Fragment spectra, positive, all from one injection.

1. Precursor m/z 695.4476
<333.1973, 43>
<337.1029, 111>
<337.2481, 42>
<338.1134, 48>
<359.2176, 999> C20H32NaO4+
<360.2200, 173>
<361.2325, 52>
<363.2043, 40>
<383.2257, 88>
<384.2189, 45>
<435.1382, 44>
Call: Ion formula probably C40H64NaO8+. A better scan would help confirm this. Elutes at 5.9 min.

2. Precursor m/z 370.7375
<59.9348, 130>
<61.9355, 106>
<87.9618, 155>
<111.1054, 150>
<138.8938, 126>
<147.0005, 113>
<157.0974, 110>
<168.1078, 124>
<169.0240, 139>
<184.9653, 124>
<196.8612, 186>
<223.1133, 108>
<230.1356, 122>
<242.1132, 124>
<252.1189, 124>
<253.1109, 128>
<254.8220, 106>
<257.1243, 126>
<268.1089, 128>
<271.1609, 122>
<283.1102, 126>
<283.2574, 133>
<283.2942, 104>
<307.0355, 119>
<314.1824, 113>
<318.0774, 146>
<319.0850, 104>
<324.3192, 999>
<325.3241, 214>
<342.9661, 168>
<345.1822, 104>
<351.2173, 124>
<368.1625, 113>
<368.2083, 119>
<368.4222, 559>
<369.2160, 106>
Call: Small ions: 169.0240 C6H5N2O4+, 157.0974 C7H13N2O2+. Elutes at 12.3 min.

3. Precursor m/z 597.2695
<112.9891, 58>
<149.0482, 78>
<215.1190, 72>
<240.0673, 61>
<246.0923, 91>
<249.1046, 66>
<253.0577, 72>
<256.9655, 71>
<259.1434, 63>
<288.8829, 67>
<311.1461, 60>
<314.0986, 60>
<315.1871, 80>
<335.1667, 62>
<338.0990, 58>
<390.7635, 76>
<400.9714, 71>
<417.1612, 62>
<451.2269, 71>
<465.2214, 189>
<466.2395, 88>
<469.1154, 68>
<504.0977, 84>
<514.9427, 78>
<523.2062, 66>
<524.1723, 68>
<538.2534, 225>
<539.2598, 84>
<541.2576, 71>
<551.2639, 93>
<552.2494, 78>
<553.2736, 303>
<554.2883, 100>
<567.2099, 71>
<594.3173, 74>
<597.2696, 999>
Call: Mass differences fit CH3NO to 552.2494, CH2O2 to 551.2639. Elutes at 5.8 min.

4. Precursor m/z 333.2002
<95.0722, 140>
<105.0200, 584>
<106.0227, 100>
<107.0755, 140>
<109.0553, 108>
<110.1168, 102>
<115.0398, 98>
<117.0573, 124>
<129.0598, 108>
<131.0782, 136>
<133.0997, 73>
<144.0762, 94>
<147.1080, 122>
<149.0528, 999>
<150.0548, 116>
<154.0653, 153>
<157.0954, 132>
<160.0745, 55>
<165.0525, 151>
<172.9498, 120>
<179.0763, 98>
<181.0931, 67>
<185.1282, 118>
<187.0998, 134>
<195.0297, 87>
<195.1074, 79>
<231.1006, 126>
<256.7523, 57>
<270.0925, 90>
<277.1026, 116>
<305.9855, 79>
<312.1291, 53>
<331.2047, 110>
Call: Small ions: 144.0762 C5H10N3O2+, 115.0398 C5H7O3+. Elutes at 6.1 min.

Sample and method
Source given for the study: Porites
Acquired on: maXis
Method: maXis QTOF
Title: Coral Interface Metabolomics
Tags: Coral
